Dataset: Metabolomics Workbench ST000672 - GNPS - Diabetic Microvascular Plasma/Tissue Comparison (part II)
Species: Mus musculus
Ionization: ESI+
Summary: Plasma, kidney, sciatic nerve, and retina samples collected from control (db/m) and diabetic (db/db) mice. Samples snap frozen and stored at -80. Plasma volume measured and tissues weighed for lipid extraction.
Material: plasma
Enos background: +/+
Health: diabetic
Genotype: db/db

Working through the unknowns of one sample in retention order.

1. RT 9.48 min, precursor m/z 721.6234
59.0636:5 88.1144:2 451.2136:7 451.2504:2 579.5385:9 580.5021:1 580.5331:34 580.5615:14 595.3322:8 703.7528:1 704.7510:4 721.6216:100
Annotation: Best ion formula, uncertain: C47H81N2O3+. Another ion of the same compound would help confirm this. (p = 0.72).
Assigned peaks: 721.6216 = C47H81N2O3+ precursor; 580.5615 = C41H72O+•; 580.5331 = C39H68N2O+•; 579.5385 = C40H69NO+•

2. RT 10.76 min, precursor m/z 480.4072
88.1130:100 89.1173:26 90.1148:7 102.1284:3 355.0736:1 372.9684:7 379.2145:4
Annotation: Fragments with one fitting formula: 88.1130 C5H14N+. Formula candidates: C29H54NO4+, score 0.29.

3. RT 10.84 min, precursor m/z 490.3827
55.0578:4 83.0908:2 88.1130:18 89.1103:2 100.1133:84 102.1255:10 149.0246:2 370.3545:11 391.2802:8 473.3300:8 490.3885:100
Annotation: Fragments with one fitting formula: 100.1133 C6H14N+, 88.1130 C5H14N+.

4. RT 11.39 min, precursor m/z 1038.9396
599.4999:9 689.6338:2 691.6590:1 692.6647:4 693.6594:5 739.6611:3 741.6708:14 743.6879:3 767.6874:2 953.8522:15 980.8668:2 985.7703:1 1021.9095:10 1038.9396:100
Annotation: Ion C67H124NO6+, likely [M+NH4]+ of C67H120O6; structure open.

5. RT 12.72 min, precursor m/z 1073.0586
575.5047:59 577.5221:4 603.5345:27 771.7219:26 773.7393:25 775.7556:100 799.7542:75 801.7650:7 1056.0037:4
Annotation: Ion C70H138NO5+, likely [M+NH4]+ of C70H134O5; structure open.

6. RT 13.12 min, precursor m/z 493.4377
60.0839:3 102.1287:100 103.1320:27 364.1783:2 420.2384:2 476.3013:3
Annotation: Fragments with one fitting formula: 102.1287 C6H16N+. Formula candidates: C30H57N2O3+, score 0.14.

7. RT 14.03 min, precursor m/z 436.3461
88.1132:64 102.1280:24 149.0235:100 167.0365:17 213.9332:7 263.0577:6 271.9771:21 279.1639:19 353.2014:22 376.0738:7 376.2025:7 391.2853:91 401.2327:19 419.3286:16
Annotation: Fragments with one fitting formula: 102.1280 C6H16N+, 88.1132 C5H14N+.

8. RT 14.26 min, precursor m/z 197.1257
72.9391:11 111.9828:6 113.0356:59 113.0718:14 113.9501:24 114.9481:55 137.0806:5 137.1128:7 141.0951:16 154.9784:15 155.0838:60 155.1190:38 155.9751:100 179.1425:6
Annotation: No annotation.

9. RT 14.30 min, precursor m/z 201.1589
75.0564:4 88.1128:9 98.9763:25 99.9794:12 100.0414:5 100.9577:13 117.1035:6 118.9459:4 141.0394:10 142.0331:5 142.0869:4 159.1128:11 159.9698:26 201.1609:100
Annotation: Mass differences fit C3H6 to 159.1128. Fragments with one fitting formula: 142.0869 C7H12NO2+, 88.1128 C5H14N+, 75.0564 C2H7N2O+.

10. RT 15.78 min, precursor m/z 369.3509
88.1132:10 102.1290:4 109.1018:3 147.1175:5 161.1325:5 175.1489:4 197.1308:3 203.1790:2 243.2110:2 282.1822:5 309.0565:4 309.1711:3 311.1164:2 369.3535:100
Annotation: Best ion formula, uncertain: C27H45+.

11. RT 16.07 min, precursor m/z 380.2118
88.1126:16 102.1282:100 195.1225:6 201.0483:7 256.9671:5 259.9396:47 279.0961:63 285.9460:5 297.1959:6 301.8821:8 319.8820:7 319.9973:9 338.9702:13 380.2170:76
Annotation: Fragments with one fitting formula: 102.1282 C6H16N+, 88.1126 C5H14N+.

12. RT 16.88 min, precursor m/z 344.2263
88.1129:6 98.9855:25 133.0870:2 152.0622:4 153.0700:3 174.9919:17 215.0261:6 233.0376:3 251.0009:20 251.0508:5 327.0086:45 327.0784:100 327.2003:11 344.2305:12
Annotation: Mass differences fit NH3 to 327.2003. Fragments with one fitting formula: 88.1129 C5H14N+.

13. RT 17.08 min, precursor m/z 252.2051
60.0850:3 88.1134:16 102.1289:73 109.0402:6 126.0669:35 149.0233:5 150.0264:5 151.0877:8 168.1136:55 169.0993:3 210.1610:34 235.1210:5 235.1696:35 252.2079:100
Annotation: Fragments with one fitting formula: 102.1289 C6H16N+.

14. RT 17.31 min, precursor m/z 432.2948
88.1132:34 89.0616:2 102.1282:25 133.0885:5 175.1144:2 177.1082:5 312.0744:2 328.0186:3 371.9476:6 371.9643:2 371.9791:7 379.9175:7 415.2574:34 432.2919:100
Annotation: Fragments with one fitting formula: 102.1282 C6H16N+, 88.1132 C5H14N+. Formula candidates: C22H42NO7+, score 0.26.

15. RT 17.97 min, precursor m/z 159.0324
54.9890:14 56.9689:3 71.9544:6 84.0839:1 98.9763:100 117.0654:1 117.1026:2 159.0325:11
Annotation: Likely inorganic or metal-containing ion. (p = 0.80)
